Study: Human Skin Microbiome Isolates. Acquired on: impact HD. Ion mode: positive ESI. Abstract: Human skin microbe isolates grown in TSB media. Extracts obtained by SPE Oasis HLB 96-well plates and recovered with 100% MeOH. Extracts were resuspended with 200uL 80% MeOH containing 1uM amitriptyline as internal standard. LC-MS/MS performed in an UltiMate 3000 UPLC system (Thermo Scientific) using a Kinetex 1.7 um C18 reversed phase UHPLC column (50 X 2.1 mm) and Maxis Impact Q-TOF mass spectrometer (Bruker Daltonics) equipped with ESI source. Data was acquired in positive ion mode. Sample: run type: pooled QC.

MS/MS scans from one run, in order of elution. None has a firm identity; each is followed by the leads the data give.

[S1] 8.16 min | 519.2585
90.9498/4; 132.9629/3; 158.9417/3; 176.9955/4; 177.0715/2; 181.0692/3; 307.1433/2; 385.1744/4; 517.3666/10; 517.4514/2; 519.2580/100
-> Best ion formula, uncertain: C27H34F3N4O3+. A better scan would help confirm this.

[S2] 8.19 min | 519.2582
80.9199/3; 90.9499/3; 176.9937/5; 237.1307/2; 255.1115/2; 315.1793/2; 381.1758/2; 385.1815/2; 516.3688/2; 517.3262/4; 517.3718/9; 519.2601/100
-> Best ion formula, uncertain: C27H34F3N4O3+. A better scan would help confirm this.

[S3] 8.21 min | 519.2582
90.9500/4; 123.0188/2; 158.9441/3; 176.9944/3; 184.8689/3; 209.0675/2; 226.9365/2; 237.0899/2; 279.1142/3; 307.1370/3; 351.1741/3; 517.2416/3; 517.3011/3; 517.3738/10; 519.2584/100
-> Best ion formula, uncertain: C27H34F3N4O3+.

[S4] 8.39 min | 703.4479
158.9427/4; 226.9331/5; 383.1367/3; 439.2007/20 C24H33NaO4P+; 495.2633/100 C28H41NaO4P+; 496.2682/10; 551.3275/98; 552.3301/5; 607.3909/85 C38H56O4P+ loss of C4H9NaO; 608.3932/7; 663.4514/43; 664.4614/3; 701.4165/7
-> Best ion formula, uncertain: C42H65NaO5P+.

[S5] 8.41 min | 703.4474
226.9386/4; 383.1321/5; 439.1979/19; 495.2626/87 C28H41NaO4P+; 496.2702/11 C28H42NaO4P+•; 551.3268/100; 552.3309/7; 607.3903/63; 608.3939/7; 663.4543/49 C42H64O4P+ loss of HNaO; 685.4346/3; 701.4146/10; 701.5230/3
-> Best ion formula, uncertain: C42H65NaO5P+.

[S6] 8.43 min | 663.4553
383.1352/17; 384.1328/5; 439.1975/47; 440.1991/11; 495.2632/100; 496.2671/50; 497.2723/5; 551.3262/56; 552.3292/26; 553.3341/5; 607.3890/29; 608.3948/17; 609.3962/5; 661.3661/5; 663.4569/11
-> Composition C42H64O4P+; not identified further. A better scan would help confirm this.

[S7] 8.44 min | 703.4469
226.9330/5; 383.1352/3; 439.1962/19; 495.2625/84 C28H41NaO4P+; 496.2646/7; 551.3295/100 C34H48O4P+ loss of C8H17NaO; 552.3322/6; 607.3912/77 C38H56O4P+ loss of C4H9NaO; 608.3951/3; 663.4541/50 C42H64O4P+ loss of HNaO; 664.4553/3; 685.4405/4; 701.4176/7
-> Best ion formula, uncertain: C42H65NaO5P+.

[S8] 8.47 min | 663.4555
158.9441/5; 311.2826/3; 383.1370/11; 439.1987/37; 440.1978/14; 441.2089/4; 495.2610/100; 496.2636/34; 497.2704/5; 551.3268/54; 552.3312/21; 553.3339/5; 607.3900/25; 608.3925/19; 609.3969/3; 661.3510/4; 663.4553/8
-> Composition C42H64O4P+; not identified further. A better scan would help confirm this.

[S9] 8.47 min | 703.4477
226.9372/7; 383.1332/4; 439.1952/20; 495.2617/92 C28H41NaO4P+; 496.2618/10; 551.3270/100; 552.3331/7; 607.3903/79; 608.3879/5; 663.4553/50 C42H64O4P+ loss of HNaO; 701.4129/5
-> Best ion formula, uncertain: C42H65NaO5P+.

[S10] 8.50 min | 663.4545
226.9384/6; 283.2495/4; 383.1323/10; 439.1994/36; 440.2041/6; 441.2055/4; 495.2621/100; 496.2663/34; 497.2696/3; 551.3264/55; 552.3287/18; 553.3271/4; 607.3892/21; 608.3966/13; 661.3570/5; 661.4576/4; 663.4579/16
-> Composition C42H64O4P+; not identified further. A better scan would help confirm this.

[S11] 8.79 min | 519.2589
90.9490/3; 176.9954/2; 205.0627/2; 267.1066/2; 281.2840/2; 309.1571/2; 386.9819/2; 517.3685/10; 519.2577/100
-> Composition C27H34F3N4O3+; not identified further. A better scan would help confirm this.

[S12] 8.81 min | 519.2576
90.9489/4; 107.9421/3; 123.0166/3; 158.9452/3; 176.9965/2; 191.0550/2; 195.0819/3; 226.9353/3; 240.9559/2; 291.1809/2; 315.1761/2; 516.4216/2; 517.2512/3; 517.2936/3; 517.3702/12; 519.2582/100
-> Composition C27H34F3N4O3+; not identified further. A better scan would help confirm this.

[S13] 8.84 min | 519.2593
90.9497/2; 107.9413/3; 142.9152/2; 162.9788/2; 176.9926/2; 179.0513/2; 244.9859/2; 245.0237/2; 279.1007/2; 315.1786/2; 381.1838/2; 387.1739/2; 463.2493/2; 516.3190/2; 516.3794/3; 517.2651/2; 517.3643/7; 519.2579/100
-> Best ion formula, uncertain: C27H34F3N4O3+. A better scan would help confirm this.

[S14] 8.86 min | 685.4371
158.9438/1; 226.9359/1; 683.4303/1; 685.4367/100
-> Composition C42H63NaO4P+; not identified further. This ion alone may not settle the call.

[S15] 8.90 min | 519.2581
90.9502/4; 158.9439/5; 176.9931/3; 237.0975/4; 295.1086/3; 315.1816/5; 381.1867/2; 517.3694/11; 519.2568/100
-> Best ion formula, uncertain: C27H34F3N4O3+. A better scan would help confirm this.

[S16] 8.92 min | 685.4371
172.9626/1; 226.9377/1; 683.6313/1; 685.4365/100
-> Best ion formula, uncertain: C42H63NaO4P+. This ion alone may not settle the call.

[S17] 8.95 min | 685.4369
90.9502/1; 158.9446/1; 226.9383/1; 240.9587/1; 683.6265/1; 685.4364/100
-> Best ion formula, uncertain: C42H63NaO4P+. This ion alone may not settle the call.

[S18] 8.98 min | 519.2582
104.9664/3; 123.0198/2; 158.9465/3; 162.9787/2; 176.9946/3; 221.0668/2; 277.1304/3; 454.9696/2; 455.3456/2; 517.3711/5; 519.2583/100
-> Best ion formula, uncertain: C27H34F3N4O3+. A better scan would help confirm this.

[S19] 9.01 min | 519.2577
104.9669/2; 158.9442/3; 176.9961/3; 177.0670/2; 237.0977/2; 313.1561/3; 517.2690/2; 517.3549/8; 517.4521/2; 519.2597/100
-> Best ion formula, uncertain: C27H34F3N4O3+. A better scan would help confirm this.

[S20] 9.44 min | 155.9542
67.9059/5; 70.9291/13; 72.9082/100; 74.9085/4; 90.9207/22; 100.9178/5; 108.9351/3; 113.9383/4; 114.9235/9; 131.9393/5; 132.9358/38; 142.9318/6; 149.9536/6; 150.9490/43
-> Reads as inorganic or metal-containing ion.

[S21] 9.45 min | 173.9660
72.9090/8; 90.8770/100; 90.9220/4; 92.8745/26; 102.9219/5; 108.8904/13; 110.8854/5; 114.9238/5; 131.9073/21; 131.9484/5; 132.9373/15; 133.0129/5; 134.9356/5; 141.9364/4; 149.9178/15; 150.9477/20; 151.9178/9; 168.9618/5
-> Reads as inorganic or metal-containing ion.

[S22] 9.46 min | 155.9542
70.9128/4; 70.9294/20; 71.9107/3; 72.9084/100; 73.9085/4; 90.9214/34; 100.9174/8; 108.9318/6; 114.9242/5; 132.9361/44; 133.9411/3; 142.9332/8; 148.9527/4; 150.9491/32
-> Reads as inorganic or metal-containing ion.

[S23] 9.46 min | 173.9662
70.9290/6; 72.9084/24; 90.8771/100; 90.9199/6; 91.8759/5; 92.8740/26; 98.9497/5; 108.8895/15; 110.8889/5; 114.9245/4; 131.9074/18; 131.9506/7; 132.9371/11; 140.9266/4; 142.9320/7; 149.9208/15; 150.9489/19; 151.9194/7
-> Reads as inorganic or metal-containing ion.

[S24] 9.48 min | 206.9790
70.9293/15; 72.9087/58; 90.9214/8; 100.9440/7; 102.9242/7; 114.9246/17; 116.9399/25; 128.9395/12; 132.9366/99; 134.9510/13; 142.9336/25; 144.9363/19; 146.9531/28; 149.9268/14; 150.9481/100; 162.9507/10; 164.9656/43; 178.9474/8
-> Reads as inorganic or metal-containing ion.

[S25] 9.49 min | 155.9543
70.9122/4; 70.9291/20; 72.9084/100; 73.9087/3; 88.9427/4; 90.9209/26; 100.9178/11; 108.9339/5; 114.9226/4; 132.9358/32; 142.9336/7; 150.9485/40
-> Reads as inorganic or metal-containing ion.
